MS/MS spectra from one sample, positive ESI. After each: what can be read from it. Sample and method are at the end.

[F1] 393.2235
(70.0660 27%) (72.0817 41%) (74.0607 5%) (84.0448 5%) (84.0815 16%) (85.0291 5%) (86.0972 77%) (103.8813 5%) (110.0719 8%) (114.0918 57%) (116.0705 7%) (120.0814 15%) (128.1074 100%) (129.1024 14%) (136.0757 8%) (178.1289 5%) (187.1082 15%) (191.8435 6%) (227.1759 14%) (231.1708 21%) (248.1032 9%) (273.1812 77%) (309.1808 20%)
Ion C17H33N2O8+, likely [M+H]+ of C17H32N2O8; structure open. tR 152 s.
Peak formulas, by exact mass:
  70.0660 = C4H8N+
  72.0817 = C4H10N+
  74.0607 = C3H8NO+
  84.0448 = C4H6NO+
  84.0815 = C5H10N+
  85.0291 = C4H5O2+
  86.0972 = C5H12N+
  114.0918 = C6H12NO+
  116.0705 = C5H10NO2+
  120.0814 = C8H10N+
  128.1074 = C7H14NO+
  129.1024 = C6H13N2O+
  136.0757 = C8H10NO+
  187.1082 = C8H15N2O3+
  227.1759 = C12H23N2O2+ (C5H10O6 lost)
  231.1708 = C11H23N2O3+ (C6H10O5 lost)
  273.1812 = C13H25N2O4+ (C4H8O4 lost)
  309.1808 = C16H25N2O4+ (CH8O4 lost)

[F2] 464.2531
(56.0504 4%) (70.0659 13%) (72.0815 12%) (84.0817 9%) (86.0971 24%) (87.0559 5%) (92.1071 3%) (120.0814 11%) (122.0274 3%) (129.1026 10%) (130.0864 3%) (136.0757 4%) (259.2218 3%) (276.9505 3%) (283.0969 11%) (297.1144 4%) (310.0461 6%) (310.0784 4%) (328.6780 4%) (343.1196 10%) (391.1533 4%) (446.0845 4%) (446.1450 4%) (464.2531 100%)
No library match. No confident formula. By mass alone: 129.1026 C6H13N2O+, 120.0814 C8H10N+, 87.0559 C3H7N2O+, 86.0971 C5H12N+, 84.0817 C5H10N+, 72.0815 C4H10N+, 70.0659 C4H8N+, 56.0504 C3H6N+. Often a marker: 120.0814 (phenylalanine immonium), 86.0971 (leucine or isoleucine immonium), 84.0817 (lysine or pipecolate immonium); isomers are possible. tR 155 s.

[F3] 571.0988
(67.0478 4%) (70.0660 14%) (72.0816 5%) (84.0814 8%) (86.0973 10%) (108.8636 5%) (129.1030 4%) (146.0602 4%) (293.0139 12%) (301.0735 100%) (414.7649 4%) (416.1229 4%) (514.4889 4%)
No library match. Ranked ion formulas (unconfirmed): C29H19N2O11+ 0.29. By mass alone: 86.0973 C5H12N+, 84.0814 C5H10N+, 72.0816 C4H10N+, 70.0660 C4H8N+. tR 141 s.

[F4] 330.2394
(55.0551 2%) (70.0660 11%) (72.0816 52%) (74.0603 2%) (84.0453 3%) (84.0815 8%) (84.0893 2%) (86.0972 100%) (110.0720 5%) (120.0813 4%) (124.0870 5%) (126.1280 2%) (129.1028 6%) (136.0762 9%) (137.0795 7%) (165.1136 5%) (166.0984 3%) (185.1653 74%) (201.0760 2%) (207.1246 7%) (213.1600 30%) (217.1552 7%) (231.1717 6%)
Ion C16H32N3O4+, likely [M+H]+ of C16H31N3O4; structure open. tR 138 s.
Peak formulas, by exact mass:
  70.0660 = C4H8N+
  72.0816 = C4H10N+
  84.0815 = C5H10N+
  86.0972 = C5H12N+
  110.0720 = C5H8N3+
  120.0813 = C8H10N+
  124.0870 = C6H10N3+
  129.1028 = C6H13N2O+
  136.0762 = C8H10NO+ (C8H22N2O3 lost)
  185.1653 = C10H21N2O+ (C6H11NO3 lost)
  213.1600 = C11H21N2O2+ (C5H11NO2 lost)
  217.1552 = C10H21N2O3+ (C6H11NO lost)
  231.1717 = C11H23N2O3+ (C5H9NO lost)
Candidates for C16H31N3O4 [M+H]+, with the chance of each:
  Leu-Val-Val, CC(C)CC(N)C(=O)NC(C(=O)NC(C(=O)O)C(C)C)C(C)C (0.11)
  Ile-Val-Val, CCC(C)C(N)C(=O)NC(C(=O)NC(C(=O)O)C(C)C)C(C)C (0.05)
  Val-Ile-Val, CCC(C)C(NC(=O)C(N)C(C)C)C(=O)NC(C(=O)O)C(C)C (0.05)
  Val-Leu-Val, CC(C)CC(NC(=O)C(N)C(C)C)C(=O)NC(C(=O)O)C(C)C (0.03)
  something else (0.76)

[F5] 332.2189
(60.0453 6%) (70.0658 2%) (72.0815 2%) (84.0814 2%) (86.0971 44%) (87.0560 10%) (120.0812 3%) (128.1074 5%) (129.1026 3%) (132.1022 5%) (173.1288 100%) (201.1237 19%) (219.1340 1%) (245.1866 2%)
Tentatively Ser-Ile-Leu, CCC(C)C(NC(=O)C(N)CO)C(=O)NC(CC(C)C)C(=O)O or a related isomer (C15H29N3O5, [M+H]+). tR 149 s.
Peak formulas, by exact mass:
  60.0453 = C2H6NO+
  86.0971 = C5H12N+
  87.0560 = C3H7N2O+
  128.1074 = C7H14NO+
  132.1022 = C6H14NO2+
  173.1288 = C8H17N2O2+ (C7H13NO3 lost)
  201.1237 = C9H17N2O3+ (C6H13NO2 lost)
Candidates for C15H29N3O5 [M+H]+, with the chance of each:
  Ser-Ile-Ile, CCC(C)C(NC(=O)C(NC(=O)C(N)CO)C(C)CC)C(=O)O (0.16)
  Ser-Ile-Leu, CCC(C)C(NC(=O)C(N)CO)C(=O)NC(CC(C)C)C(=O)O (0.10)
  Ser-Leu-Leu, CC(C)CC(NC(=O)C(CC(C)C)NC(=O)C(N)CO)C(=O)O (0.04)
  Ser-Leu-Ile, CCC(C)C(NC(=O)C(CC(C)C)NC(=O)C(N)CO)C(=O)O (0.04)
  something else (0.66)

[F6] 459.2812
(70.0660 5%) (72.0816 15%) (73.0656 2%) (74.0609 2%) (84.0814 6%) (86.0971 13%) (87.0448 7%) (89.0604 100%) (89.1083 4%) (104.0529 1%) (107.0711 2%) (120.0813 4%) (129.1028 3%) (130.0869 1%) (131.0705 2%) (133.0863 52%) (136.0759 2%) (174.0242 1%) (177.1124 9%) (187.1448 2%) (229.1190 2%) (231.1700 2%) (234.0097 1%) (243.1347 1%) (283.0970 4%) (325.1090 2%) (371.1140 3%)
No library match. Ranked ion formulas (unconfirmed): C21H39N4O7+ 0.12. By mass alone: 133.0863 C6H13O3+, 89.0604 C4H9O2+, 87.0448 C4H7O2+, 86.0971 C5H12N+, 84.0814 C5H10N+, 72.0816 C4H10N+, 70.0660 C4H8N+. Often a marker: 133.0863 (polyethylene glycol unit), 89.0604 (polyethylene glycol unit); isomers are possible. tR 153 s.

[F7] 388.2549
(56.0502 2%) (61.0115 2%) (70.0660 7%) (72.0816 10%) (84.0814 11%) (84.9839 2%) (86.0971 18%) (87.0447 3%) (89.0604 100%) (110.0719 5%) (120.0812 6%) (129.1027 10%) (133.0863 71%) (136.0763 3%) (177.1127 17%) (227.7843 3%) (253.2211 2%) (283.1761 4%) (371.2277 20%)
Likely Octaethylene glycol, OCCOCCOCCOCCOCCOCCOCCOCCO (C16H34O9, [M+NH4]+). tR 142 s.
Peak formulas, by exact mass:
  89.0604 = C4H9O2+
  133.0863 = C6H13O3+
  177.1127 = C8H17O4+
  371.2277 = C16H35O9+ (NH3 lost)
Candidates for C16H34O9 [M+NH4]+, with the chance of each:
  Octaethylene glycol, OCCOCCOCCOCCOCCOCCOCCOCCO (0.90)
  something else (0.10)

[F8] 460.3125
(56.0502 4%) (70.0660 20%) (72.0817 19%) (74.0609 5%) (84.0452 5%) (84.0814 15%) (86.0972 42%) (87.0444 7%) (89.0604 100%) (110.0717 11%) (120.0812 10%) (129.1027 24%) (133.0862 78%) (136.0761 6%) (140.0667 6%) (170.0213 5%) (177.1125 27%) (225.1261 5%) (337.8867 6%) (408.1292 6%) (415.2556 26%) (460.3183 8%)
Best ion formula, uncertain: C20H46NO10+. tR 148 s.
Peak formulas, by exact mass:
  87.0444 = C4H7O2+
  89.0604 = C4H9O2+
  133.0862 = C6H13O3+
  177.1125 = C8H17O4+
  415.2556 = C18H39O10+ (C2H7N lost)
  460.3183 = C20H46NO10+ (precursor)

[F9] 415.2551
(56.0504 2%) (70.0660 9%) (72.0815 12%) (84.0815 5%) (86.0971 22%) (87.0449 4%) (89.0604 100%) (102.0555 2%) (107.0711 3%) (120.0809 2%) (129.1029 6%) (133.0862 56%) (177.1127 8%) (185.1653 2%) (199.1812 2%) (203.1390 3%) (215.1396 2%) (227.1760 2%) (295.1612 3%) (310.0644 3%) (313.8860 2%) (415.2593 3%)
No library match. Ranked ion formulas (unconfirmed): C19H35N4O6+ 0.17. By mass alone: 133.0862 C6H13O3+, 129.1029 C6H13N2O+, 89.0604 C4H9O2+, 86.0971 C5H12N+, 84.0815 C5H10N+, 72.0815 C4H10N+, 70.0660 C4H8N+. Often a marker: 133.0862 (polyethylene glycol unit), 89.0604 (polyethylene glycol unit), 86.0971 (leucine or isoleucine immonium); isomers are possible. tR 149 s.

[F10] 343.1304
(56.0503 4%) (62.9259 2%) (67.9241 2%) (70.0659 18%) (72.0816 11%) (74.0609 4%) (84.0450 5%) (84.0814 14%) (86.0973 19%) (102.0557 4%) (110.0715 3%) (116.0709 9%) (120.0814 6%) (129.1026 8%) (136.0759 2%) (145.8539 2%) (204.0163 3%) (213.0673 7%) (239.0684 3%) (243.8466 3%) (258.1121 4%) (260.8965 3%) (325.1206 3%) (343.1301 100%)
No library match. Ranked ion formulas (unconfirmed): C18H19N2O5+ 0.34. Neutral losses: H2O to 325.1206. By mass alone: 129.1026 C6H13N2O+, 120.0814 C8H10N+, 116.0709 C5H10NO2+, 110.0715 C5H8N3+, 102.0557 C4H8NO2+, 86.0973 C5H12N+, 84.0814 C5H10N+, 84.0450 C4H6NO+, 74.0609 C3H8NO+, 72.0816 C4H10N+, 70.0659 C4H8N+, 56.0503 C3H6N+. Often a marker: 120.0814 (phenylalanine immonium), 110.0715 (histidine immonium), 86.0973 (leucine or isoleucine immonium); isomers are possible. tR 141 s.

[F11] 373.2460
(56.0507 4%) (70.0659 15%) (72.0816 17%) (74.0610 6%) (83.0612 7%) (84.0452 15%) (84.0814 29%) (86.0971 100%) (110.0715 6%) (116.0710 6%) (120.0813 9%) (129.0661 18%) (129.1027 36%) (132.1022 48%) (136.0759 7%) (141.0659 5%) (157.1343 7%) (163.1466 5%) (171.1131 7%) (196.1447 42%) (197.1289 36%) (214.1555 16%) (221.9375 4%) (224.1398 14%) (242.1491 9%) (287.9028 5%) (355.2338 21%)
Tentatively Gln-Leu-Ile, CCC(C)C(NC(=O)C(CC(C)C)NC(=O)C(N)CCC(N)=O)C(=O)O or a related isomer (C17H32N4O5, [M+H]+). tR 144 s.
Peak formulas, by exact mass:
  70.0659 = C4H8N+
  72.0816 = C4H10N+
  74.0610 = C3H8NO+
  83.0612 = C4H7N2+
  84.0452 = C4H6NO+
  84.0814 = C5H10N+
  86.0971 = C5H12N+
  110.0715 = C5H8N3+
  116.0710 = C5H10NO2+
  120.0813 = C8H10N+
  129.0661 = C5H9N2O2+
  129.1027 = C6H13N2O+
  132.1022 = C6H14NO2+
  136.0759 = C8H10NO+
  141.0659 = C6H9N2O2+
  157.1343 = C8H17N2O+
  171.1131 = C8H15N2O2+
  196.1447 = C10H18N3O+ (C7H15NO4 lost)
  197.1289 = C10H17N2O2+ (C7H16N2O3 lost)
  214.1555 = C10H20N3O2+ (C7H13NO3 lost)
  224.1398 = C11H18N3O2+ (C6H15NO3 lost)
  355.2338 = C17H31N4O4+ (H2O lost)
Candidates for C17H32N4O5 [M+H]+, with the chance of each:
  Gln-Ile-Leu, CCC(C)C(NC(=O)C(N)CCC(N)=O)C(=O)NC(CC(C)C)C(=O)O (0.08)
  Gln-Leu-Ile, CCC(C)C(NC(=O)C(CC(C)C)NC(=O)C(N)CCC(N)=O)C(=O)O (0.05)
  Gln-Leu-Leu, CC(C)CC(NC(=O)C(CC(C)C)NC(=O)C(N)CCC(N)=O)C(=O)O (0.05)
  something else (0.82)

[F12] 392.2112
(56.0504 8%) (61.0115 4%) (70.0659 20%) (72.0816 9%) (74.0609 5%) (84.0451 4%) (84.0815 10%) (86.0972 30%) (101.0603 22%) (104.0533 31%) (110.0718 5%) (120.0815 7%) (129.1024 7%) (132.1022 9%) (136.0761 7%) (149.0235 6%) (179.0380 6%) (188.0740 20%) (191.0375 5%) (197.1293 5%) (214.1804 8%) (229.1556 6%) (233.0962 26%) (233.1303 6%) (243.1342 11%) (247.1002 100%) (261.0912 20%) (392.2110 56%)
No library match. No confident formula. By mass alone: 136.0761 C8H10NO+, 120.0815 C8H10N+, 101.0603 C5H9O2+, 86.0972 C5H12N+, 84.0815 C5H10N+, 72.0816 C4H10N+, 70.0659 C4H8N+, 56.0504 C3H6N+. Often a marker: 86.0972 (leucine or isoleucine immonium), 70.0659 (proline immonium); isomers are possible. tR 146 s.

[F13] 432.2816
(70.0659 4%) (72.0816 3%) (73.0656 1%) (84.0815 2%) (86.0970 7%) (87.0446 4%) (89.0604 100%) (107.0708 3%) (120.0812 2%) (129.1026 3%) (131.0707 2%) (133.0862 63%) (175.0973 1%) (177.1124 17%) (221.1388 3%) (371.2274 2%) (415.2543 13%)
Likely Nonaethylene glycol, OCCOCCOCCOCCOCCOCCOCCOCCOCCO (C18H38O10, [M+NH4]+). tR 149 s.
Peak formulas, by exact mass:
  87.0446 = C4H7O2+
  89.0604 = C4H9O2+
  133.0862 = C6H13O3+
  177.1124 = C8H17O4+
  415.2543 = C18H39O10+ (NH3 lost)
Candidates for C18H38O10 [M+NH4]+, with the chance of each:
  Nonaethylene glycol, OCCOCCOCCOCCOCCOCCOCCOCCOCCO (0.87)
  something else (0.13)

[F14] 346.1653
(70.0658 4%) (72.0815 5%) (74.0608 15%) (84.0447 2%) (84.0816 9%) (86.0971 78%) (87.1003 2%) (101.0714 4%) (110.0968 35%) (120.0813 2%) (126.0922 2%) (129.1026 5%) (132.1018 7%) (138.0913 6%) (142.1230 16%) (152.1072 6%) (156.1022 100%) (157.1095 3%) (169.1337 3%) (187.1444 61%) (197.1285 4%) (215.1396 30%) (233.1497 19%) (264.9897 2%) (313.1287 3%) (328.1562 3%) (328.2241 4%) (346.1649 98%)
Best ion formula, uncertain: C19H24NO5+. tR 154 s.
Peak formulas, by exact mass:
  70.0658 = C4H8N+
  72.0815 = C4H10N+
  74.0608 = C3H8NO+
  84.0816 = C5H10N+
  86.0971 = C5H12N+
  110.0968 = C7H12N+
  132.1018 = C6H14NO2+
  138.0913 = C8H12NO+
  142.1230 = C8H16NO+
  152.1072 = C9H14NO+ (C10H10O4 lost)
  156.1022 = C8H14NO2+ (C11H10O3 lost)
  346.1649 = C19H24NO5+ (precursor)

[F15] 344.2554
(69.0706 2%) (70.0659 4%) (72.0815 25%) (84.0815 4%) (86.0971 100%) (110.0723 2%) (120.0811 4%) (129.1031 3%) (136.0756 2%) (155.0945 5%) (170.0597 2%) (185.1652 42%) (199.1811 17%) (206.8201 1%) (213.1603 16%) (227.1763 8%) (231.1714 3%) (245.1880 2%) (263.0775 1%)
Tentatively Val-Leu-Ile, CCC(C)C(NC(=O)C(CC(C)C)NC(=O)C(N)C(C)C)C(=O)O or a related isomer (C17H33N3O4, [M+H]+). tR 155 s.
Peak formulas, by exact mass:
  70.0659 = C4H8N+
  72.0815 = C4H10N+
  86.0971 = C5H12N+
  185.1652 = C10H21N2O+ (C7H13NO3 lost)
  199.1811 = C11H23N2O+ (C6H11NO3 lost)
  213.1603 = C11H21N2O2+ (C6H13NO2 lost)
  227.1763 = C12H23N2O2+ (C5H11NO2 lost)

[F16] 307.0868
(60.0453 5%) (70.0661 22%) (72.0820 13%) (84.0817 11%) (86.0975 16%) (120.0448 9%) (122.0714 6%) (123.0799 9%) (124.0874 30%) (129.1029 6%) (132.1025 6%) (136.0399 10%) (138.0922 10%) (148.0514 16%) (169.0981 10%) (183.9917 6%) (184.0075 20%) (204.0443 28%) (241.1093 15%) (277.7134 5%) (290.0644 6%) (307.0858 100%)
Tentatively Cc1cc(C)nc(NS(=O)(=O)c2ccc(NC=O)cc2)n1 or a related isomer (C13H14N4O3S, [M+H]+). Likely class: Benzene and substituted derivatives. tR 138 s.
Peak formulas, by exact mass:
  60.0453 = C2H6NO+
  70.0661 = C4H8N+
  72.0820 = C4H10N+
  84.0817 = C5H10N+
  120.0448 = C7H6NO+ (C6H9N3O2S lost)
  122.0714 = C6H8N3+ (C7H7NO3S lost)
  123.0799 = C8H11O+ (C5H4N4O2S lost)
  124.0874 = C6H10N3+ (C7H5NO3S lost)
  136.0399 = C7H6NO2+ (C6H9N3OS lost)
  138.0922 = C8H12NO+ (C5H3N3O2S lost)
  148.0514 = C7H6N3O+ (C6H9NO2S lost)
  184.0075 = C7H6NO3S+ (C6H9N3 lost)
  204.0443 = C6H10N3O3S+ (C7H5N lost)
  241.1093 = C13H13N4O+ (H2O2S lost)
  307.0858 = C13H15N4O3S+ (precursor)
Candidates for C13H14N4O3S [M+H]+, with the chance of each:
  Cc1cc(C)nc(NS(=O)(=O)c2ccc(NC=O)cc2)n1 (0.41)
  formylsulfamethin, Cc1cc(NS(=O)(=O)c2ccc(NC=O)cc2)nc(C)n1 (0.08)
  C=Nc1ccc(S(=O)(=O)Nc2nc(C)cc(C)n2)cc1O (in silico) (0.03)
  something else (0.48)

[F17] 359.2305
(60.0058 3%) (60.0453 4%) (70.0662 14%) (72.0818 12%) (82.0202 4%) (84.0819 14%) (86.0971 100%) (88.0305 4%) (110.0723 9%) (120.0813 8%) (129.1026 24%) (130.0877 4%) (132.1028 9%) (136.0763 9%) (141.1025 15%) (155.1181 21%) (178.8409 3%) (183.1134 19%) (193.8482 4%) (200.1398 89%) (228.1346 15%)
Tentatively Leu-Asn-Ile, CCC(C)C(NC(=O)C(CC(N)=O)NC(=O)C(N)CC(C)C)C(=O)O or a related isomer (C16H30N4O5, [M+H]+). tR 143 s.
Peak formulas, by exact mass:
  60.0453 = C2H6NO+
  70.0662 = C4H8N+
  72.0818 = C4H10N+
  84.0819 = C5H10N+
  86.0971 = C5H12N+
  110.0723 = C5H8N3+
  120.0813 = C8H10N+
  129.1026 = C6H13N2O+
  132.1028 = C6H14NO2+
  136.0763 = C8H10NO+
  141.1025 = C7H13N2O+
  155.1181 = C8H15N2O+
  183.1134 = C9H15N2O2+ (C7H16N2O3 lost)
  200.1398 = C9H18N3O2+ (C7H13NO3 lost)
  228.1346 = C10H18N3O3+ (C6H13NO2 lost)
Candidates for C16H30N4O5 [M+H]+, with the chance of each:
  Leu-Asn-Ile, CCC(C)C(NC(=O)C(CC(N)=O)NC(=O)C(N)CC(C)C)C(=O)O (0.16)
  Ile-Asn-Ile, CCC(C)C(N)C(=O)NC(CC(N)=O)C(=O)NC(C(=O)O)C(C)CC (0.12)
  Ile-Asn-Leu, CCC(C)C(N)C(=O)NC(CC(N)=O)C(=O)NC(CC(C)C)C(=O)O (0.07)
  Leu-Asn-Leu, CC(C)CC(N)C(=O)NC(CC(N)=O)C(=O)NC(CC(C)C)C(=O)O (0.06)
  something else (0.59)

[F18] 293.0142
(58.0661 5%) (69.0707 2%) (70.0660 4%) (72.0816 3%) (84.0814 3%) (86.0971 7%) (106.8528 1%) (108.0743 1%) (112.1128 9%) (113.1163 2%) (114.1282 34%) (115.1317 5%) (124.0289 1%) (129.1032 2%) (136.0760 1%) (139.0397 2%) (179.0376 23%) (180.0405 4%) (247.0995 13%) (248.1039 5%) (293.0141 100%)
The ion is C9H10N4NaO2S2+. Another ion of the same compound would help confirm this. tR 140 s.

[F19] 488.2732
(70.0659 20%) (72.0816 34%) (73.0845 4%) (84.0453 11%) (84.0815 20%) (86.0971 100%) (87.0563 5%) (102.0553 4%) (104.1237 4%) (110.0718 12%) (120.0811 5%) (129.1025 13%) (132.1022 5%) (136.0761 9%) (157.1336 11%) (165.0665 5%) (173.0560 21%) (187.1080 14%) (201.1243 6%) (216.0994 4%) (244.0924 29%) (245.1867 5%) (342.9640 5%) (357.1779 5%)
Best ion formula, uncertain: C26H38N3O6+. This scan alone may not settle the call. tR 153 s.
Peak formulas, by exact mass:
  70.0659 = C4H8N+
  72.0816 = C4H10N+
  84.0453 = C4H6NO+
  84.0815 = C5H10N+
  86.0971 = C5H12N+
  87.0563 = C3H7N2O+
  102.0553 = C4H8NO2+
  110.0718 = C5H8N3+
  120.0811 = C8H10N+
  129.1025 = C6H13N2O+
  132.1022 = C6H14NO2+
  136.0761 = C8H10NO+
  157.1336 = C8H17N2O+
  165.0665 = C8H9N2O2+
  173.0560 = C6H9N2O4+
  187.1080 = C8H15N2O3+
  201.1243 = C9H17N2O3+
  216.0994 = C8H14N3O4+
  244.0924 = C9H14N3O5+
  245.1867 = C12H25N2O3+

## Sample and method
Sample origin: Homo sapiens
Instrument: Q Exactive
Treatment: anti-inflammatory diet
Material: feces
Time: visit T1
Clinical group: rheumatoid arthritis
Extract: methanol-water (1:1)
Method: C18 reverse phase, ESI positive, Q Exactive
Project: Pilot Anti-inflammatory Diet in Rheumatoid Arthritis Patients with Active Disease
